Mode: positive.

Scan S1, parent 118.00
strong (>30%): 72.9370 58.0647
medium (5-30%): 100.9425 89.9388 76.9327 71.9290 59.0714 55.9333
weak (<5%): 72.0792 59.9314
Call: Likely inorganic or metal-containing ion. Confidence 0.80. It comes off at 406 s.

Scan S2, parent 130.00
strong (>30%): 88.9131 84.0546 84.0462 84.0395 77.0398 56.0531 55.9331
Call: Likely inorganic or metal-containing ion. A better scan would help confirm this. Confidence 0.78. It comes off at 403 s.

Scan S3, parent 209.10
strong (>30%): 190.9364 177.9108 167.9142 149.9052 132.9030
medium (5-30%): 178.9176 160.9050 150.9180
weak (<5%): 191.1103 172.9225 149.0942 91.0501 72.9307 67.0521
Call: Likely inorganic or metal-containing ion. Confidence 0.80. It comes off at 401 s.

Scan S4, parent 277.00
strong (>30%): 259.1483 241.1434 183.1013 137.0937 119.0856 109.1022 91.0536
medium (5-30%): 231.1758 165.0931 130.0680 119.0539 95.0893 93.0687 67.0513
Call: Likely inorganic or metal-containing ion. A better scan would help confirm this. Confidence 0.78. It comes off at 403 s.

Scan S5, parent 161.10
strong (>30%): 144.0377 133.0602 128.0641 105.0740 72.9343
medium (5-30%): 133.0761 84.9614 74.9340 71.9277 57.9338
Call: Likely inorganic or metal-containing ion. A better scan would help confirm this. Confidence 0.78. It comes off at 405 s.

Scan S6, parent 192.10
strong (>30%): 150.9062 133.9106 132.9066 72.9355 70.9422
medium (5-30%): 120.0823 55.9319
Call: Likely inorganic or metal-containing ion. Confidence 0.80. It comes off at 402 s.

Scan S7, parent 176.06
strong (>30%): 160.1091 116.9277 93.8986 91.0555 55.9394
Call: Likely inorganic or metal-containing ion. A better scan would help confirm this. Confidence 0.78. It comes off at 402 s.

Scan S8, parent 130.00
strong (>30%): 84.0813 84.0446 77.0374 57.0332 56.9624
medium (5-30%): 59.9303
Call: Likely inorganic or metal-containing ion. A better scan would help confirm this. Confidence 0.78. It comes off at 406 s.

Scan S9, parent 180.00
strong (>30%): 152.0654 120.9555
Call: Likely inorganic or metal-containing ion. A better scan would help confirm this. Confidence 0.78. It comes off at 403 s.

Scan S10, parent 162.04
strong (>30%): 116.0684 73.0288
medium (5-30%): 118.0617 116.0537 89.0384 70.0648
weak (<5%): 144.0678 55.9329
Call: Small ions: 73.0288 C3H5O2+. Formula: undetermined. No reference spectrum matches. It comes off at 407 s.

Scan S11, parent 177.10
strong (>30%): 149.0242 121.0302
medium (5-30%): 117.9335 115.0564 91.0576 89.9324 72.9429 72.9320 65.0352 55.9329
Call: Likely inorganic or metal-containing ion. A better scan would help confirm this. Confidence 0.78. It comes off at 405 s.

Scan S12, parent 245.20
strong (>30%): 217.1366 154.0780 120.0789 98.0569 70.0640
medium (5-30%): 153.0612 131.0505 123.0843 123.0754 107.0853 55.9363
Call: Likely inorganic or metal-containing ion. A better scan would help confirm this. Confidence 0.78. It comes off at 406 s.

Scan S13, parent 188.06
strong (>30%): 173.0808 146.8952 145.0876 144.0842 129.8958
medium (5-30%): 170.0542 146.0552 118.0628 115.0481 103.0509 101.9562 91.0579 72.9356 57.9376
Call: Likely inorganic or metal-containing ion. A better scan would help confirm this. Confidence 0.78. It comes off at 404 s.

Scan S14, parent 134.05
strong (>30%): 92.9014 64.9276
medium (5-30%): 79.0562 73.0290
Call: Likely inorganic or metal-containing ion. A better scan would help confirm this. Confidence 0.78. It comes off at 402 s.

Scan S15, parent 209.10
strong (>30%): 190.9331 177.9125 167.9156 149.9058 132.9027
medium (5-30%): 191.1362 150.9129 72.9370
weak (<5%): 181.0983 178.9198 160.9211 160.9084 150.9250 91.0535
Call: Likely inorganic or metal-containing ion. Confidence 0.80. It comes off at 404 s.

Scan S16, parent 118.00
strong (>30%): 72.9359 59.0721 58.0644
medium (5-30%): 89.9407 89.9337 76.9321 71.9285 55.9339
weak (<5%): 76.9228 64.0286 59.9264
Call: Likely inorganic or metal-containing ion. Confidence 0.80. It comes off at 403 s.

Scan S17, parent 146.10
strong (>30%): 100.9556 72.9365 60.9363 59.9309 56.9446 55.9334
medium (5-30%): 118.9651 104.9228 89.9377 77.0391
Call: Likely inorganic or metal-containing ion. Confidence 0.80. It comes off at 405 s.

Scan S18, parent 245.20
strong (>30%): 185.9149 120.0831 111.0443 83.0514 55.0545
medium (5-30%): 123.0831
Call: Likely inorganic or metal-containing ion. A better scan would help confirm this. Confidence 0.78. It comes off at 404 s.

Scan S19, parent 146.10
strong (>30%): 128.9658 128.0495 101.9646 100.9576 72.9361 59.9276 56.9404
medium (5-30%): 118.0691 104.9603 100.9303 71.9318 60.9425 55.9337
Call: Likely inorganic or metal-containing ion. Confidence 0.80. It comes off at 403 s.

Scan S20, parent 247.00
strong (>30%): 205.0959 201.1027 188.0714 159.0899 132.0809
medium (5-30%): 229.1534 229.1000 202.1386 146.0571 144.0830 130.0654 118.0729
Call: Formula: undetermined. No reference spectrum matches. It comes off at 404 s.

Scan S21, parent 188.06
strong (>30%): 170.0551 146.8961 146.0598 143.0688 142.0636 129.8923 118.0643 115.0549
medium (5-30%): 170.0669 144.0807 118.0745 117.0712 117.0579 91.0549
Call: Likely inorganic or metal-containing ion. A better scan would help confirm this. Confidence 0.78. It comes off at 402 s.

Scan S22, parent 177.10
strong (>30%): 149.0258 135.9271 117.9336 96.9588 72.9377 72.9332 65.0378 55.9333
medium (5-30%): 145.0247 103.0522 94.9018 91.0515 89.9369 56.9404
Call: Likely inorganic or metal-containing ion. A better scan would help confirm this. Confidence 0.78. It comes off at 403 s.

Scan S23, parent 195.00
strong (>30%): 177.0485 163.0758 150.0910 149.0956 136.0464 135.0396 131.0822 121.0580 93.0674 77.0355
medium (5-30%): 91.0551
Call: Formula: undetermined. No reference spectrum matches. It comes off at 403 s.

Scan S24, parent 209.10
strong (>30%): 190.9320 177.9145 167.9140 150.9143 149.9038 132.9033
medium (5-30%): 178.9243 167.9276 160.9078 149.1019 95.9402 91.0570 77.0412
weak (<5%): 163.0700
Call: Likely inorganic or metal-containing ion. Confidence 0.80. It comes off at 406 s.

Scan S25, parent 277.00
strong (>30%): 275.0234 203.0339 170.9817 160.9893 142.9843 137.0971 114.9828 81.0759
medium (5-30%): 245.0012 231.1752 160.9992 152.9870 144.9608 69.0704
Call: Likely inorganic or metal-containing ion. A better scan would help confirm this. Confidence 0.78. It comes off at 406 s.

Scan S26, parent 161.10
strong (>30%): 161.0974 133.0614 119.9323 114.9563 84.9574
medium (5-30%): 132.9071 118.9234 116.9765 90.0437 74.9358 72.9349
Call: Likely inorganic or metal-containing ion. Confidence 0.80. It comes off at 403 s.

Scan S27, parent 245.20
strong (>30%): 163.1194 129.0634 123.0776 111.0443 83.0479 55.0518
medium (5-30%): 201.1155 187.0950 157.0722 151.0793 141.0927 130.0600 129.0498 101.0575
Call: Likely inorganic or metal-containing ion. A better scan would help confirm this. Confidence 0.78. It comes off at 401 s.

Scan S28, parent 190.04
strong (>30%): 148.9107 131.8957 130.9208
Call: Likely inorganic or metal-containing ion. A better scan would help confirm this. Confidence 0.78. It comes off at 405 s.

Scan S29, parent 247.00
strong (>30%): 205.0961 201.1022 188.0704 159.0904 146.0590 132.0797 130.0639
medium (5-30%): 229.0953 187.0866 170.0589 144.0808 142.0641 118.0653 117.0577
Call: Formula: undetermined. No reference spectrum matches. It comes off at 401 s.

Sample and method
Organism or sample type: Mus musculus
Instrument: ABI Sciex 5600 TripleTOF
This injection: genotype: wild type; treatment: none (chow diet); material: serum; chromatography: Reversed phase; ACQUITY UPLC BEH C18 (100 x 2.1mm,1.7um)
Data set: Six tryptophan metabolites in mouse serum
